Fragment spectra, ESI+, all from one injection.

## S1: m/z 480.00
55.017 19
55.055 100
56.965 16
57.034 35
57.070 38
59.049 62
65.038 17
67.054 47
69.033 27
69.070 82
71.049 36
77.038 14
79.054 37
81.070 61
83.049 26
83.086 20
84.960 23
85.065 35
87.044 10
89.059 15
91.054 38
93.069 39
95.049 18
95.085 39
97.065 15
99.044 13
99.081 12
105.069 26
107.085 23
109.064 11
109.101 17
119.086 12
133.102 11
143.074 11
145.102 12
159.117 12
By mass alone: 159.117 C12H15+, 145.102 C11H13+, 133.102 C10H13+, 119.086 C9H11+, 109.101 C8H13+, 107.085 C8H11+, 99.081 C6H11O+, 99.044 C5H7O2+, 97.065 C6H9O+, 95.049 C6H7O+, 89.059 C4H9O2+, 87.044 C4H7O2+, 85.065 C5H9O+, 83.049 C5H7O+, 81.070 C6H9+, 79.054 C6H7+, 77.038 C6H5+, 71.049 C4H7O+, 69.070 C5H9+, 69.033 C4H5O+, 67.054 C5H7+, 65.038 C5H5+, 59.049 C3H7O+, 57.070 C4H9+, 57.034 C3H5O+, 55.055 C4H7+, 55.017 C3H3O+. Retention time: 558 s.

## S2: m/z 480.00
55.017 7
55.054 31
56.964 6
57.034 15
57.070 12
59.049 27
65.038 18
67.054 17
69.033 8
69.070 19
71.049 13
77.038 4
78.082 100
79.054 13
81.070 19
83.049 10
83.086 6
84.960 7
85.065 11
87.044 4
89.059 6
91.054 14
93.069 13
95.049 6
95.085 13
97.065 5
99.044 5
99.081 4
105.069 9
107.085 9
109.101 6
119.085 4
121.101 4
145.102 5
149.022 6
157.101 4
By mass alone: 109.101 C8H13+, 107.085 C8H11+, 97.065 C6H9O+, 95.049 C6H7O+, 89.059 C4H9O2+, 85.065 C5H9O+, 83.049 C5H7O+, 81.070 C6H9+, 79.054 C6H7+, 71.049 C4H7O+, 69.070 C5H9+, 69.033 C4H5O+, 67.054 C5H7+, 65.038 C5H5+, 59.049 C3H7O+, 57.070 C4H9+, 57.034 C3H5O+, 55.017 C3H3O+. Retention time: 550 s.

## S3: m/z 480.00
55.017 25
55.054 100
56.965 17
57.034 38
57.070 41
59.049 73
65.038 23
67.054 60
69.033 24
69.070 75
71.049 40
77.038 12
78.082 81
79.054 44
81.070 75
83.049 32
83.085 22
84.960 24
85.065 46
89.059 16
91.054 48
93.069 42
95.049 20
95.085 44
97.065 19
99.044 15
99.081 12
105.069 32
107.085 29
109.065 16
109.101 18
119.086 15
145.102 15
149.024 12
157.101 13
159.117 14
By mass alone: 159.117 C12H15+, 145.102 C11H13+, 119.086 C9H11+, 109.101 C8H13+, 107.085 C8H11+, 99.081 C6H11O+, 99.044 C5H7O2+, 97.065 C6H9O+, 95.049 C6H7O+, 89.059 C4H9O2+, 85.065 C5H9O+, 83.049 C5H7O+, 81.070 C6H9+, 79.054 C6H7+, 77.038 C6H5+, 71.049 C4H7O+, 69.070 C5H9+, 69.033 C4H5O+, 67.054 C5H7+, 65.038 C5H5+, 59.049 C3H7O+, 57.070 C4H9+, 57.034 C3H5O+, 55.017 C3H3O+. Retention time: 555 s.

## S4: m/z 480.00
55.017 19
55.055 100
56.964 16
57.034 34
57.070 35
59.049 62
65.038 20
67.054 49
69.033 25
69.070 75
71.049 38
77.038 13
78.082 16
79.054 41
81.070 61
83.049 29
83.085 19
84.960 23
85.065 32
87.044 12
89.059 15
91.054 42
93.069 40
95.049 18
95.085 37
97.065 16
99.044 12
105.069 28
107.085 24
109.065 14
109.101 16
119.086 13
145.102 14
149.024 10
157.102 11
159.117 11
By mass alone: 159.117 C12H15+, 145.102 C11H13+, 119.086 C9H11+, 109.101 C8H13+, 107.085 C8H11+, 99.044 C5H7O2+, 97.065 C6H9O+, 95.049 C6H7O+, 89.059 C4H9O2+, 87.044 C4H7O2+, 85.065 C5H9O+, 83.049 C5H7O+, 81.070 C6H9+, 79.054 C6H7+, 77.038 C6H5+, 71.049 C4H7O+, 69.070 C5H9+, 69.033 C4H5O+, 67.054 C5H7+, 65.038 C5H5+, 59.049 C3H7O+, 57.070 C4H9+, 57.034 C3H5O+, 55.055 C4H7+, 55.017 C3H3O+. Retention time: 557 s.

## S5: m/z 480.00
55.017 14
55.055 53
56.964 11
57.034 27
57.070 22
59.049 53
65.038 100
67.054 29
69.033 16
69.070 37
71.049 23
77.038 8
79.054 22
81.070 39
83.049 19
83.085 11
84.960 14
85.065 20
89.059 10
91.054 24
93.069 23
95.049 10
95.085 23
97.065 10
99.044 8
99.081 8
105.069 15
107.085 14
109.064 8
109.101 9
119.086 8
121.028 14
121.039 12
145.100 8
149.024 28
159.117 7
By mass alone: 159.117 C12H15+, 121.028 C7H5O2+, 119.086 C9H11+, 109.101 C8H13+, 107.085 C8H11+, 99.081 C6H11O+, 99.044 C5H7O2+, 97.065 C6H9O+, 95.049 C6H7O+, 89.059 C4H9O2+, 85.065 C5H9O+, 83.049 C5H7O+, 81.070 C6H9+, 79.054 C6H7+, 77.038 C6H5+, 71.049 C4H7O+, 69.070 C5H9+, 69.033 C4H5O+, 67.054 C5H7+, 65.038 C5H5+, 59.049 C3H7O+, 57.070 C4H9+, 57.034 C3H5O+, 55.055 C4H7+, 55.017 C3H3O+. Retention time: 548 s.

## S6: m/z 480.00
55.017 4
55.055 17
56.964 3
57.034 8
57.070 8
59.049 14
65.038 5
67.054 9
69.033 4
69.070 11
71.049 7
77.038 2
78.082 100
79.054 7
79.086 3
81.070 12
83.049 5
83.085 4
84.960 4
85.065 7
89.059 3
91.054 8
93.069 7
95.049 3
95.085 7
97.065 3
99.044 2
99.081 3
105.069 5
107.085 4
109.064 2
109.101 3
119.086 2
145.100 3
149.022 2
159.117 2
By mass alone: 85.065 C5H9O+, 81.070 C6H9+, 79.054 C6H7+, 71.049 C4H7O+, 69.070 C5H9+, 67.054 C5H7+, 59.049 C3H7O+, 57.070 C4H9+, 57.034 C3H5O+, 55.055 C4H7+. Retention time: 552 s.

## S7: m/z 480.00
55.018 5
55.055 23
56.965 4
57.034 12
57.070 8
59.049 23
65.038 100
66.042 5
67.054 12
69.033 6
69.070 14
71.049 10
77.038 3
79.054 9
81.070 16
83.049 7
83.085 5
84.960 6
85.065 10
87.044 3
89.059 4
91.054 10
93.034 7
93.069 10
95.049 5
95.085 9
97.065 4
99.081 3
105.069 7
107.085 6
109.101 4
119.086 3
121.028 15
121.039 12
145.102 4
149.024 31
By mass alone: 121.028 C7H5O2+, 107.085 C8H11+, 93.034 C6H5O+, 85.065 C5H9O+, 83.049 C5H7O+, 81.070 C6H9+, 79.054 C6H7+, 71.049 C4H7O+, 69.070 C5H9+, 69.033 C4H5O+, 67.054 C5H7+, 65.038 C5H5+, 59.049 C3H7O+, 57.070 C4H9+, 57.034 C3H5O+, 55.055 C4H7+. Retention time: 546 s.

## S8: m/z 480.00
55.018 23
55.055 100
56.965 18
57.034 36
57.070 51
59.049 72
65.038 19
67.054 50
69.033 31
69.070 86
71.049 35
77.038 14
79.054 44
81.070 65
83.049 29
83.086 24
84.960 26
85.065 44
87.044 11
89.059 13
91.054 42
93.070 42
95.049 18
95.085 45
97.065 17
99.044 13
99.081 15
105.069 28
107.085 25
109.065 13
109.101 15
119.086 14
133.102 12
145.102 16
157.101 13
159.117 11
By mass alone: 159.117 C12H15+, 145.102 C11H13+, 133.102 C10H13+, 119.086 C9H11+, 109.101 C8H13+, 107.085 C8H11+, 99.081 C6H11O+, 99.044 C5H7O2+, 97.065 C6H9O+, 95.049 C6H7O+, 93.070 C7H9+, 89.059 C4H9O2+, 87.044 C4H7O2+, 85.065 C5H9O+, 83.049 C5H7O+, 81.070 C6H9+, 79.054 C6H7+, 77.038 C6H5+, 71.049 C4H7O+, 69.070 C5H9+, 69.033 C4H5O+, 67.054 C5H7+, 65.038 C5H5+, 59.049 C3H7O+, 57.070 C4H9+, 57.034 C3H5O+, 55.055 C4H7+, 55.018 C3H3O+. Retention time: 559 s.

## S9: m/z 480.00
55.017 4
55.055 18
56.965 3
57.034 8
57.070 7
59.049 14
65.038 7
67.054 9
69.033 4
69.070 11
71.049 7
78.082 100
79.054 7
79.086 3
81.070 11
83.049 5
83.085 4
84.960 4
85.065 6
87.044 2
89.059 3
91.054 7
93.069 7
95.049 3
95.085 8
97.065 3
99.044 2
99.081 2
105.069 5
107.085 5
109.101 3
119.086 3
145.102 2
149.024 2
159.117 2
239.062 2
By mass alone: 85.065 C5H9O+, 83.049 C5H7O+, 81.070 C6H9+, 79.054 C6H7+, 71.049 C4H7O+, 69.070 C5H9+, 67.054 C5H7+, 65.038 C5H5+, 59.049 C3H7O+, 57.070 C4H9+, 57.034 C3H5O+, 55.055 C4H7+. Retention time: 551 s.

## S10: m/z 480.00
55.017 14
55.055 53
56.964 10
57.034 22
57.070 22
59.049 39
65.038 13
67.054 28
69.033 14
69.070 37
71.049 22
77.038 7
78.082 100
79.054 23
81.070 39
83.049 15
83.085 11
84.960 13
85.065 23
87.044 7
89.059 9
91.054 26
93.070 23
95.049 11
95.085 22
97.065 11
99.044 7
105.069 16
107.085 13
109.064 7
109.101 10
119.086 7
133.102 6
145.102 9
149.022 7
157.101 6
By mass alone: 145.102 C11H13+, 133.102 C10H13+, 119.086 C9H11+, 109.101 C8H13+, 107.085 C8H11+, 99.044 C5H7O2+, 97.065 C6H9O+, 95.049 C6H7O+, 93.070 C7H9+, 89.059 C4H9O2+, 87.044 C4H7O2+, 85.065 C5H9O+, 83.049 C5H7O+, 81.070 C6H9+, 79.054 C6H7+, 77.038 C6H5+, 71.049 C4H7O+, 69.070 C5H9+, 69.033 C4H5O+, 67.054 C5H7+, 65.038 C5H5+, 59.049 C3H7O+, 57.070 C4H9+, 57.034 C3H5O+, 55.055 C4H7+, 55.017 C3H3O+. Retention time: 554 s.

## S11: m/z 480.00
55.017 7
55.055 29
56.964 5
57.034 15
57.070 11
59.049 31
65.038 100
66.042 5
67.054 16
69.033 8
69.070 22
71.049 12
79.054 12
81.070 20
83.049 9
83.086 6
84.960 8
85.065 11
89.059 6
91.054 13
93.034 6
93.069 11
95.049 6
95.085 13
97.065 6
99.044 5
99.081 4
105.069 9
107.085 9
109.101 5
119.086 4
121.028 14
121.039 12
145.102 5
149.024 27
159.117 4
By mass alone: 121.028 C7H5O2+, 107.085 C8H11+, 97.065 C6H9O+, 95.049 C6H7O+, 93.034 C6H5O+, 89.059 C4H9O2+, 85.065 C5H9O+, 83.049 C5H7O+, 81.070 C6H9+, 79.054 C6H7+, 71.049 C4H7O+, 69.070 C5H9+, 69.033 C4H5O+, 67.054 C5H7+, 65.038 C5H5+, 59.049 C3H7O+, 57.070 C4H9+, 57.034 C3H5O+, 55.055 C4H7+, 55.017 C3H3O+. Retention time: 547 s.

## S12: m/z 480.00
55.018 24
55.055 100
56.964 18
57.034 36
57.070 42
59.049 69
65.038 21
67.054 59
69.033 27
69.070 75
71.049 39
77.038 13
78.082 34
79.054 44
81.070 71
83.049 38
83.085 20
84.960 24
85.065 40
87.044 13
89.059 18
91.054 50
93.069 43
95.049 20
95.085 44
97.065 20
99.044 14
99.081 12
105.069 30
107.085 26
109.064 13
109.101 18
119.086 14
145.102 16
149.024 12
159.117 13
By mass alone: 159.117 C12H15+, 145.102 C11H13+, 119.086 C9H11+, 109.101 C8H13+, 107.085 C8H11+, 99.081 C6H11O+, 99.044 C5H7O2+, 97.065 C6H9O+, 95.049 C6H7O+, 89.059 C4H9O2+, 87.044 C4H7O2+, 85.065 C5H9O+, 83.049 C5H7O+, 81.070 C6H9+, 79.054 C6H7+, 77.038 C6H5+, 71.049 C4H7O+, 69.070 C5H9+, 69.033 C4H5O+, 67.054 C5H7+, 65.038 C5H5+, 59.049 C3H7O+, 57.070 C4H9+, 57.034 C3H5O+, 55.055 C4H7+, 55.018 C3H3O+. Retention time: 556 s.

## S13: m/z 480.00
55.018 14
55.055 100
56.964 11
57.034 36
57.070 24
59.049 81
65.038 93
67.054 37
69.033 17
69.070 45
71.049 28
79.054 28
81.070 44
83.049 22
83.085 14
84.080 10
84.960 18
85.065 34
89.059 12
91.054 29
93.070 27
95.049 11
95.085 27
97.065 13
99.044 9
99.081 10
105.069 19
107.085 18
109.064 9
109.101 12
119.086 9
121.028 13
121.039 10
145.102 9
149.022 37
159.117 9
By mass alone: 159.117 C12H15+, 145.102 C11H13+, 121.028 C7H5O2+, 119.086 C9H11+, 109.101 C8H13+, 107.085 C8H11+, 99.081 C6H11O+, 99.044 C5H7O2+, 97.065 C6H9O+, 95.049 C6H7O+, 93.070 C7H9+, 89.059 C4H9O2+, 85.065 C5H9O+, 84.080 C5H10N+, 83.049 C5H7O+, 81.070 C6H9+, 79.054 C6H7+, 71.049 C4H7O+, 69.070 C5H9+, 69.033 C4H5O+, 67.054 C5H7+, 65.038 C5H5+, 59.049 C3H7O+, 57.070 C4H9+, 57.034 C3H5O+, 55.055 C4H7+, 55.018 C3H3O+. Retention time: 544 s.

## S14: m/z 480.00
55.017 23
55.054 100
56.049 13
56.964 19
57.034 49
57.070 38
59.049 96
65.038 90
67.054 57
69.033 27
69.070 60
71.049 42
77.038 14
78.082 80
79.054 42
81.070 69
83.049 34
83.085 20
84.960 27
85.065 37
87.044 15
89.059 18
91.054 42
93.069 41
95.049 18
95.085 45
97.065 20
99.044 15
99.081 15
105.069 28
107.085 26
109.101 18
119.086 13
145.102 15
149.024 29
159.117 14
By mass alone: 159.117 C12H15+, 145.102 C11H13+, 119.086 C9H11+, 109.101 C8H13+, 107.085 C8H11+, 99.081 C6H11O+, 99.044 C5H7O2+, 97.065 C6H9O+, 95.049 C6H7O+, 89.059 C4H9O2+, 87.044 C4H7O2+, 85.065 C5H9O+, 83.049 C5H7O+, 81.070 C6H9+, 79.054 C6H7+, 77.038 C6H5+, 71.049 C4H7O+, 69.070 C5H9+, 69.033 C4H5O+, 67.054 C5H7+, 65.038 C5H5+, 59.049 C3H7O+, 57.070 C4H9+, 57.034 C3H5O+, 56.049 C3H6N+, 55.017 C3H3O+. Retention time: 549 s.

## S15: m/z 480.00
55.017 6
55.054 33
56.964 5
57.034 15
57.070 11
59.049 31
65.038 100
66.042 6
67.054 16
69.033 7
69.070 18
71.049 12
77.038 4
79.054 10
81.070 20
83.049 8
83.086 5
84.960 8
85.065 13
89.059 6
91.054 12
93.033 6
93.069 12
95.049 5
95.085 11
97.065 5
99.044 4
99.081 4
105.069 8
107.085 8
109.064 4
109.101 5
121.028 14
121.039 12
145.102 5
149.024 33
By mass alone: 121.028 C7H5O2+, 107.085 C8H11+, 97.065 C6H9O+, 89.059 C4H9O2+, 85.065 C5H9O+, 83.049 C5H7O+, 81.070 C6H9+, 79.054 C6H7+, 71.049 C4H7O+, 69.070 C5H9+, 69.033 C4H5O+, 67.054 C5H7+, 65.038 C5H5+, 59.049 C3H7O+, 57.070 C4H9+, 57.034 C3H5O+, 55.017 C3H3O+. Retention time: 545 s.

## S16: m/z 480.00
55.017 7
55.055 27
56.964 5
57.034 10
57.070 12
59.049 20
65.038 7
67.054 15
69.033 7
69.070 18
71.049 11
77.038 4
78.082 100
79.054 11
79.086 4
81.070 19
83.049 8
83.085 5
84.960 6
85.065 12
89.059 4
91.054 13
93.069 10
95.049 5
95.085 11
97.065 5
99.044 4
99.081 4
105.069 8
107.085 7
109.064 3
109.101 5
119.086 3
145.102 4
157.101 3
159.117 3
By mass alone: 107.085 C8H11+, 95.049 C6H7O+, 85.065 C5H9O+, 83.049 C5H7O+, 81.070 C6H9+, 79.054 C6H7+, 71.049 C4H7O+, 69.070 C5H9+, 69.033 C4H5O+, 67.054 C5H7+, 65.038 C5H5+, 59.049 C3H7O+, 57.070 C4H9+, 57.034 C3H5O+, 55.055 C4H7+, 55.017 C3H3O+. Retention time: 553 s.

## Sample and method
Organism listed for the study: Water
Preparation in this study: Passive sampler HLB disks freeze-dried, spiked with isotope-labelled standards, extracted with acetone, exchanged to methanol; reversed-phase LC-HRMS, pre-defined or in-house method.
Material: river water passive sampler extract
Method: in-house method, reversed-phase LC-HRMS
